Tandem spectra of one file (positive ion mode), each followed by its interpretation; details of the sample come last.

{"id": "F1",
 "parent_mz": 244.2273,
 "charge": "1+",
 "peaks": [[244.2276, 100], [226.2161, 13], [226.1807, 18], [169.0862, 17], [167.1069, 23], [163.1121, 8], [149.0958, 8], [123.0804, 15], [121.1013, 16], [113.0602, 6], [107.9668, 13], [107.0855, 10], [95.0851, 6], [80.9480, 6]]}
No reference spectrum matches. Formula: undetermined. Losses from the precursor: H2O to 226.2161. It comes off at 7.6 min.

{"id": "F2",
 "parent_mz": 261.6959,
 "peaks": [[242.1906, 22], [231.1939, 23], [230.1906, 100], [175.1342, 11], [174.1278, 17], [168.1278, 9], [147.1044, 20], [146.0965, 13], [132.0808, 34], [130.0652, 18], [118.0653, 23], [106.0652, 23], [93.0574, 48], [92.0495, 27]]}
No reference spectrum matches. Formula: undetermined. It comes off at 6.7 min.

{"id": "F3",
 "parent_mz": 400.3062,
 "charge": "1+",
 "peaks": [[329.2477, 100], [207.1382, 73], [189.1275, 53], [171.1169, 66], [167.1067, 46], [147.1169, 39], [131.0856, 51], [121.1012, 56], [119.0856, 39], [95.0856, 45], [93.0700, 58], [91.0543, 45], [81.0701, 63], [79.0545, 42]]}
A weak lead: FA 22:3;O3, C22H38O5, [M+NH4]+. Confidence 0.51. It comes off at 9.2 min.
Fragment ions: m/z 329.2477 C22H33O2+ loss of H9NO3 | m/z 207.1382 C13H19O2+ | m/z 189.1275 C13H17O+ | m/z 171.1169 C13H15+ | m/z 167.1067 C10H15O2+ | m/z 147.1169 C11H15+ | m/z 131.0856 C10H11+ | m/z 121.1012 C9H13+ | m/z 119.0856 C9H11+ | m/z 95.0856 C7H11+ | m/z 93.0700 C7H9+ | m/z 91.0543 C7H7+ | m/z 81.0701 C6H9+ | m/z 79.0545 C6H7+

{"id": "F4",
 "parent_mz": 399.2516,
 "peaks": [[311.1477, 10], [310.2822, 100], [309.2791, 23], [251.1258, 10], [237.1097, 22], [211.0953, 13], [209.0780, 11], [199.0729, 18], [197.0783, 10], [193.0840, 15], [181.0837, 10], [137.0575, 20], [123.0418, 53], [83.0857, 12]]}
Ion formula probably C18H40O7P+. A better scan would help confirm this. It comes off at 10.7 min.

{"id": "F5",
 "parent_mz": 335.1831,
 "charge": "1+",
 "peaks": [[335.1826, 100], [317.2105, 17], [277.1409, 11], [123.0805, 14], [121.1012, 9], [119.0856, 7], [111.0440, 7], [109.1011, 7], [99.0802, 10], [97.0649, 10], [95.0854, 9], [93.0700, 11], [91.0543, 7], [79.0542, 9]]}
Ion formula probably C17H28NaO5+. This ion alone may not settle the call. Confidence 0.87. It comes off at 10.2 min.
Fragment ions: m/z 335.1826 C17H28NaO5+ precursor | m/z 277.1409 C14H22NaO4+ loss of C3H6O | m/z 123.0805 C8H11O+ | m/z 121.1012 C9H13+ | m/z 119.0856 C9H11+ | m/z 111.0440 C6H7O2+ | m/z 109.1011 C8H13+ | m/z 99.0802 C6H11O+ | m/z 97.0649 C6H9O+ | m/z 95.0854 C7H11+ | m/z 93.0700 C7H9+ | m/z 91.0543 C7H7+ | m/z 79.0542 C6H7+

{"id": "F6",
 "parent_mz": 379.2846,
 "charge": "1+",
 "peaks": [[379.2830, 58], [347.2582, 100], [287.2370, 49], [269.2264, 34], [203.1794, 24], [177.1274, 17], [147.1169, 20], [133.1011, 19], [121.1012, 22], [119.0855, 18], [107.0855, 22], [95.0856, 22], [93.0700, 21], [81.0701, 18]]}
Probably MG 20:4, C23H38O4, as [M+H]+. Confidence 0.80. It comes off at 10.9 min.
Fragment ions: m/z 379.2830 C23H39O4+ precursor | m/z 347.2582 C22H35O3+ loss of CH4O | m/z 287.2370 C20H31O+ loss of C3H8O3 | m/z 269.2264 C20H29+ | m/z 203.1794 C15H23+ | m/z 177.1274 C12H17O+ | m/z 147.1169 C11H15+ | m/z 133.1011 C10H13+ | m/z 121.1012 C9H13+ | m/z 119.0855 C9H11+ | m/z 107.0855 C8H11+ | m/z 95.0856 C7H11+ | m/z 93.0700 C7H9+ | m/z 81.0701 C6H9+

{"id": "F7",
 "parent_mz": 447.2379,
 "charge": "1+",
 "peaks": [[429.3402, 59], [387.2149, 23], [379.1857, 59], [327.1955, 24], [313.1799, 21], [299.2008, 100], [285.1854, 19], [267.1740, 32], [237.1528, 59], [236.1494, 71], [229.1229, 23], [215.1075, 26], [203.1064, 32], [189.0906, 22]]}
Ion formula probably C25H35O7+. Confidence 0.50. It comes off at 10.0 min.
Fragment ions: m/z 327.1955 C21H27O3+ | m/z 313.1799 C20H25O3+ | m/z 299.2008 C20H27O2+ | m/z 285.1854 C19H25O2+ | m/z 267.1740 C19H23O+ | m/z 229.1229 C15H17O2+ | m/z 215.1075 C14H15O2+ | m/z 203.1064 C13H15O2+ | m/z 189.0906 C12H13O2+

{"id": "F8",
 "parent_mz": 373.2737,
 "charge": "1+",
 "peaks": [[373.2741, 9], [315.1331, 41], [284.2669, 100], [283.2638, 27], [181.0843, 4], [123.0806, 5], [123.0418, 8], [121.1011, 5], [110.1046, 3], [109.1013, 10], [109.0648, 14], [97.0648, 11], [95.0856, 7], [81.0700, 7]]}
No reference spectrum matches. Formula: undetermined. Small ions: 123.0806 C8H11O+, 121.1011 C9H13+, 109.1013 C8H13+, 109.0648 C7H9O+, 97.0648 C6H9O+, 95.0856 C7H11+, 81.0700 C6H9+. It comes off at 10.5 min.

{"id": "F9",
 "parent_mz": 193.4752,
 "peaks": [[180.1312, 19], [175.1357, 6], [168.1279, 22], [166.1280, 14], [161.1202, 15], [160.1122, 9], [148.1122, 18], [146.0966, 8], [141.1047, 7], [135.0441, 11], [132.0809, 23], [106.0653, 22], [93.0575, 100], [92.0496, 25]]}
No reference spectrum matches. Formula: undetermined. It comes off at 6.0 min.

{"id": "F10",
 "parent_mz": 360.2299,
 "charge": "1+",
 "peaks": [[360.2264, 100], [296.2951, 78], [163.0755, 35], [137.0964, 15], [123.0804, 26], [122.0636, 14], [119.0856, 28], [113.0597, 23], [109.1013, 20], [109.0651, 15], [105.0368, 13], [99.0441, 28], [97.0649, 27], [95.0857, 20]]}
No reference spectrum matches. Formula: undetermined. Small ions: 137.0964 C9H13O+, 123.0804 C8H11O+, 119.0856 C9H11+, 113.0597 C6H9O2+, 109.1013 C8H13+, 109.0651 C7H9O+, 99.0441 C5H7O2+, 97.0649 C6H9O+, 95.0857 C7H11+. It comes off at 10.8 min.

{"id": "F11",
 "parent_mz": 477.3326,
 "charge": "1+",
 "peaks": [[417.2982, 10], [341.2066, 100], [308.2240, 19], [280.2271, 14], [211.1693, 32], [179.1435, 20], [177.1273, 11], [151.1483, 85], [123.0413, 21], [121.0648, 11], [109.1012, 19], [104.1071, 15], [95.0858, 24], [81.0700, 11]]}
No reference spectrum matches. Ranked ion formulas (unconfirmed): C27H45N2O5+, score 0.59. If C27H45N2O5+: fragment formulas: 341.2066 C17H29N2O5+, 280.2271 C17H30NO2+, 211.1693 C13H23O2+, 179.1435 C12H19O+, 177.1273 C12H17O+, 151.1483 C11H19+, 121.0648 C8H9O+, 109.1012 C8H13+, 104.1071 C5H14NO+, 95.0858 C7H11+, 81.0700 C6H9+. It comes off at 10.6 min.

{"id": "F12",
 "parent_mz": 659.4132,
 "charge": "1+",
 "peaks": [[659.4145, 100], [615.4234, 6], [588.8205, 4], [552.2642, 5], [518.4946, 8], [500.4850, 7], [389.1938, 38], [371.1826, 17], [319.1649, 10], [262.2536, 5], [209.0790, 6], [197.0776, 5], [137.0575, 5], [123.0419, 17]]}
Ion formula probably C36H60NaO9+. Confidence 0.73. It comes off at 10.6 min.
Fragment ions: m/z 659.4145 C36H60NaO9+ precursor | m/z 615.4234 C35H60NaO7+ loss of CO2 | m/z 389.1938 C20H30NaO6+ | m/z 371.1826 C20H28NaO5+ | m/z 209.0790 C9H14NaO4+ | m/z 137.0575 C6H10NaO2+ | m/z 123.0419 C5H8NaO2+

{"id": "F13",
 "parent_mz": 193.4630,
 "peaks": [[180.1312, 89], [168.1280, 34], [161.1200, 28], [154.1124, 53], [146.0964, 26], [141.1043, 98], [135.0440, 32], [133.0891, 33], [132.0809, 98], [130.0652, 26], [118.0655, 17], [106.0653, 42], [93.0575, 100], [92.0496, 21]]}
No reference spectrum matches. Formula: undetermined. It comes off at 5.7 min.

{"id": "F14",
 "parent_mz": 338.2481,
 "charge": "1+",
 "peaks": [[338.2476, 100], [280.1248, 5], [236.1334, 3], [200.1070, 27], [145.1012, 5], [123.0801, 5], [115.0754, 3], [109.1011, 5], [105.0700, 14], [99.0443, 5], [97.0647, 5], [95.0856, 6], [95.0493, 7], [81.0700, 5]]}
Ion formula probably C23H32NO+. Confidence 0.70. It comes off at 11.0 min.
Fragment ions: m/z 338.2476 C23H32NO+ precursor | m/z 200.1070 C13H14NO+ | m/z 145.1012 C11H13+ | m/z 123.0801 C8H11O+ | m/z 109.1011 C8H13+ | m/z 105.0700 C8H9+ | m/z 97.0647 C6H9O+ | m/z 95.0856 C7H11+ | m/z 95.0493 C6H7O+ | m/z 81.0700 C6H9+

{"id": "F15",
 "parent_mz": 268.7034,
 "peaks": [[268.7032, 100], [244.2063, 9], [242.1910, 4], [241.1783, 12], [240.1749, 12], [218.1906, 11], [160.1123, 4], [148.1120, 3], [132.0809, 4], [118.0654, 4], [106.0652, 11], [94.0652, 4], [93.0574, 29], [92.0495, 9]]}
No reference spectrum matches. Formula: undetermined. It comes off at 6.7 min.

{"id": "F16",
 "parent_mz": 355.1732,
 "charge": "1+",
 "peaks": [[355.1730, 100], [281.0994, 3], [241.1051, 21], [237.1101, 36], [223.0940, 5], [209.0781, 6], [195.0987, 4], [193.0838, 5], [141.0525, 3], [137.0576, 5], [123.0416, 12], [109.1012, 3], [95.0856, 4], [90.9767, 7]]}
Ion formula probably C16H28NaO7+. Confidence 0.82. It comes off at 8.8 min.
Fragment ions: m/z 355.1730 C16H28NaO7+ precursor | m/z 281.0994 C12H18NaO6+ loss of C4H10O | m/z 241.1051 C10H18NaO5+ | m/z 237.1101 C11H18NaO4+ | m/z 223.0940 C10H16NaO4+ | m/z 209.0781 C9H14NaO4+ | m/z 195.0987 C9H16NaO3+ | m/z 193.0838 C9H14NaO3+ | m/z 141.0525 C5H10NaO3+ | m/z 137.0576 C6H10NaO2+ | m/z 123.0416 C5H8NaO2+ | m/z 109.1012 C8H13+ | m/z 95.0856 C7H11+

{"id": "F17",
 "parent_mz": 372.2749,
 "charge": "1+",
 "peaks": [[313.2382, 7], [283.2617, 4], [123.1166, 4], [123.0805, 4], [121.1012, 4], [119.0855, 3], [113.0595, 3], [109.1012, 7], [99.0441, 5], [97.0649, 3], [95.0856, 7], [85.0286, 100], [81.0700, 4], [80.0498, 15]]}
C20H38NO5+; most likely C20H37NO5 as [M+H]+. No structure assigned. Confidence 0.80. It comes off at 9.9 min.
Fragment ions: m/z 313.2382 C18H33O4+ loss of C2H5NO | m/z 123.0805 C8H11O+ | m/z 109.1012 C8H13+ | m/z 99.0441 C5H7O2+ | m/z 95.0856 C7H11+ | m/z 85.0286 C4H5O2+ | m/z 81.0700 C6H9+ | m/z 80.0498 C5H6N+

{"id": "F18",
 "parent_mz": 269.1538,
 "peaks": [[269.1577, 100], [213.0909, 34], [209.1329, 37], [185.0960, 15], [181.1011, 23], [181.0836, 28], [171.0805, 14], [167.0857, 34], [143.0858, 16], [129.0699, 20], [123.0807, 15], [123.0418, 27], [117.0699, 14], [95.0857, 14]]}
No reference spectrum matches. Ranked ion formulas (unconfirmed): C18H21O2+, score 0.79. If C18H21O2+: assigned ions: 213.0909 C14H13O2+, 209.1329 C16H17+, 185.0960 C13H13O+, 181.1011 C14H13+, 171.0805 C12H11O+, 167.0857 C13H11+, 143.0858 C11H11+, 129.0699 C10H9+, 123.0807 C8H11O+, 117.0699 C9H9+, 95.0857 C7H11+. Losses from the precursor: C4H8 to 213.0909, C2H4O2 to 209.1329. It comes off at 9.5 min.

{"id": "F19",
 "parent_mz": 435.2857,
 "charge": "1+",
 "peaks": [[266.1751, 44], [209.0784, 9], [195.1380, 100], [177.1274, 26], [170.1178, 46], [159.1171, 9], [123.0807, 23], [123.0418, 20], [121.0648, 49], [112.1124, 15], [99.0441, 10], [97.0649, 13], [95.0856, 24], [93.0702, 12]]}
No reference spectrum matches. Ranked ion formulas (unconfirmed): C24H39N2O5+, score 0.60. If C24H39N2O5+: peaks explained: 266.1751 C15H24NO3+, 195.1380 C12H19O2+, 177.1274 C12H17O+, 170.1178 C9H16NO2+, 159.1171 C12H15+, 123.0807 C8H11O+, 121.0648 C8H9O+, 112.1124 C7H14N+, 99.0441 C5H7O2+, 97.0649 C6H9O+, 95.0856 C7H11+, 93.0702 C7H9+. It comes off at 9.9 min.

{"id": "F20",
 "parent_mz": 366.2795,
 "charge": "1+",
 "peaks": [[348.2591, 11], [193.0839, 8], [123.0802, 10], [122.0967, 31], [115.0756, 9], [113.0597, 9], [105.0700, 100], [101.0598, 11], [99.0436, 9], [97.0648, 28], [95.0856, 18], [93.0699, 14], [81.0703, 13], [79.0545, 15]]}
C25H36NO+; most likely C25H35NO as [M+H]+. No structure assigned. Confidence 0.81. It comes off at 10.9 min.
Fragment ions: m/z 123.0802 C8H11O+ | m/z 122.0967 C8H12N+ | m/z 105.0700 C8H9+ | m/z 97.0648 C6H9O+ | m/z 95.0856 C7H11+ | m/z 93.0699 C7H9+ | m/z 81.0703 C6H9+ | m/z 79.0545 C6H7+

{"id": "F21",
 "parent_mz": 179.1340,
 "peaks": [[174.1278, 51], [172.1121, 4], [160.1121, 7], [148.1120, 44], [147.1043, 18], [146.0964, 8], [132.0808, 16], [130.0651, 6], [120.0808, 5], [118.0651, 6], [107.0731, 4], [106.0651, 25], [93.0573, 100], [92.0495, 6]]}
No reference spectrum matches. Formula: undetermined. It comes off at 7.0 min.

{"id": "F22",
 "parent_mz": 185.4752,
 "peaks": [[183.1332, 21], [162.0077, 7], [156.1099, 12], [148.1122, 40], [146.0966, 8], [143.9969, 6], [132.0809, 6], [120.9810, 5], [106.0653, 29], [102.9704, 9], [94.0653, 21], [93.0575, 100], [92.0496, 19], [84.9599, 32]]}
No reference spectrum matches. Formula: undetermined. It comes off at 5.9 min.

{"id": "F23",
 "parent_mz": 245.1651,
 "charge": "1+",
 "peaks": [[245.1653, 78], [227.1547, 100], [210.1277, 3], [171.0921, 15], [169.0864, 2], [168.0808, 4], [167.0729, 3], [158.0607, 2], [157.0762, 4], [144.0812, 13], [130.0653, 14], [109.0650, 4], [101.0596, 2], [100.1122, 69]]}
[M+H]+ of C15H20N2O; best candidate, uncertain: 1-(1H-indol-3-yl)-2-(3-methylbutylamino)ethanone, CC(C)CCNCC(=O)c1c[nH]c2ccccc12. Confidence 0.50. It comes off at 5.6 min.
Fragment ions: m/z 245.1653 C15H21N2O+ precursor | m/z 227.1547 C15H19N2+ loss of H2O | m/z 171.0921 C11H11N2+ loss of C4H10O | m/z 157.0762 C10H9N2+ loss of C5H12O | m/z 144.0812 C10H10N+ | m/z 130.0653 C9H8N+ | m/z 100.1122 C6H14N+
Ranked candidates for C15H20N2O [M+H]+: 1-(1H-indol-3-yl)-2-(3-methylbutylamino)ethanone, CC(C)CCNCC(=O)c1c[nH]c2ccccc12, p=0.50 | 1-(1H-indol-3-yl)-2-(pentylamino)ethanone, CCCCCNCC(=O)c1c[nH]c2ccccc12, p=0.19 | something else, p=0.31

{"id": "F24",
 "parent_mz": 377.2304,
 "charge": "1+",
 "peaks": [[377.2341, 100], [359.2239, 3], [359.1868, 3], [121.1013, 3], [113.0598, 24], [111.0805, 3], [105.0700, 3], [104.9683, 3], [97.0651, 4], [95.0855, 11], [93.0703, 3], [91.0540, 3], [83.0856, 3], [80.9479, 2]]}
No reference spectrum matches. Ranked ion formulas (unconfirmed): C20H34NaO5+, score 0.09. Small ions: 121.1013 C9H13+, 113.0598 C6H9O2+, 111.0805 C7H11O+, 105.0700 C8H9+, 97.0651 C6H9O+, 95.0855 C7H11+, 93.0703 C7H9+, 91.0540 C7H7+, 83.0856 C6H11+. It comes off at 8.7 min.

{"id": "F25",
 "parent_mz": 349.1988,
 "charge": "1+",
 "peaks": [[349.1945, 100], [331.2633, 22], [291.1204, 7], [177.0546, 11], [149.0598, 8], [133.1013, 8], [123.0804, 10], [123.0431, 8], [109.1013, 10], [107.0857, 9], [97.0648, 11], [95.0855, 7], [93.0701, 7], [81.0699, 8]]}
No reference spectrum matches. Formula: undetermined. Small ions: 133.1013 C10H13+, 123.0804 C8H11O+, 109.1013 C8H13+, 107.0857 C8H11+, 97.0648 C6H9O+, 95.0855 C7H11+, 93.0701 C7H9+, 81.0699 C6H9+. It comes off at 10.0 min.

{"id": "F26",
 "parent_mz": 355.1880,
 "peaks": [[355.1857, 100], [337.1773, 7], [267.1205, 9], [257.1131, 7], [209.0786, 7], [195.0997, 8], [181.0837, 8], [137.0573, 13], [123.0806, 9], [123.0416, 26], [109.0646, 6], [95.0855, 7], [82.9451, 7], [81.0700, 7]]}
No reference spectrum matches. Ranked ion formulas (unconfirmed): C20H28NaO4+, score 0.13. Losses from the precursor: H2O to 337.1773. Small ions: 123.0806 C8H11O+, 109.0646 C7H9O+, 95.0855 C7H11+, 81.0700 C6H9+. It comes off at 9.5 min.

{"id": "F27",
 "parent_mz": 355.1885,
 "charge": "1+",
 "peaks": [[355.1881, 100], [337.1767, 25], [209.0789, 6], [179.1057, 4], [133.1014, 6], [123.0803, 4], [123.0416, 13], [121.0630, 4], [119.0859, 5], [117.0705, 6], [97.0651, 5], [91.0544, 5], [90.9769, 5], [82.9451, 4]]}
C20H28NaO4+; most likely C20H28O4 as [M+Na]+. No structure assigned. Confidence 0.80. It comes off at 9.0 min.
Fragment ions: m/z 355.1881 C20H28NaO4+ precursor | m/z 337.1767 C20H26NaO3+ loss of H2O | m/z 209.0789 C9H14NaO4+ | m/z 133.1014 C10H13+ | m/z 123.0803 C8H11O+ | m/z 123.0416 C5H8NaO2+ | m/z 121.0630 C6H10NaO+ | m/z 119.0859 C9H11+ | m/z 117.0705 C9H9+ | m/z 97.0651 C6H9O+ | m/z 91.0544 C7H7+

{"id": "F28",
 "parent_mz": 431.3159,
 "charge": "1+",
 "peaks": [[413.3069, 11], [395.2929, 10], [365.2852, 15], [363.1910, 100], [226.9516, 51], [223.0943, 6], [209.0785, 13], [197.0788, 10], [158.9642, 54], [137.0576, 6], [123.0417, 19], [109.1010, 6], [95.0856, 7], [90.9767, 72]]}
Ion formula probably C27H43O4+. Much of the strong signal is not assigned to this ion. It comes off at 10.1 min.

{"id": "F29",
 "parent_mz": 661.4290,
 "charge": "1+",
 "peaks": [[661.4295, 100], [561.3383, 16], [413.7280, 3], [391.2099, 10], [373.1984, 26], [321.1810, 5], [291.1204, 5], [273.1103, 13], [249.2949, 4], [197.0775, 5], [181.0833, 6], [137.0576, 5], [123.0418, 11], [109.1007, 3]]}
Ion formula probably C36H62NaO9+. Confidence 0.79. It comes off at 10.8 min.
Fragment ions: m/z 661.4295 C36H62NaO9+ precursor | m/z 391.2099 C20H32NaO6+ | m/z 373.1984 C20H30NaO5+ | m/z 291.1204 C14H20NaO5+ | m/z 273.1103 C14H18NaO4+ | m/z 181.0833 C8H14NaO3+ | m/z 137.0576 C6H10NaO2+ | m/z 123.0418 C5H8NaO2+ | m/z 109.1007 C8H13+

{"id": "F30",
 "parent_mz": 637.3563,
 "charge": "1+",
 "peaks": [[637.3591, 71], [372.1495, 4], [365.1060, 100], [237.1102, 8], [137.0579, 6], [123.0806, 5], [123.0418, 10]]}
Ion formula probably C32H54NaO11+. Confidence 0.52. It comes off at 9.9 min.
Fragment ions: m/z 637.3591 C32H54NaO11+ precursor | m/z 365.1060 C12H22NaO11+ | m/z 237.1102 C11H18NaO4+ | m/z 137.0579 C6H10NaO2+ | m/z 123.0806 C8H11O+ | m/z 123.0418 C5H8NaO2+

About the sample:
Study organism: Coral
Mass spectrometer: Q Exactive
Study design: Non-targeted metabolomics of coral fractions separated into mitochondria and algal symbiont organelle preparations. Samples include whole coral, mitochondrial and symbiont fractions, some at several time points (T1, T2, T4, T16).
Project: Coral Organelles
MassIVE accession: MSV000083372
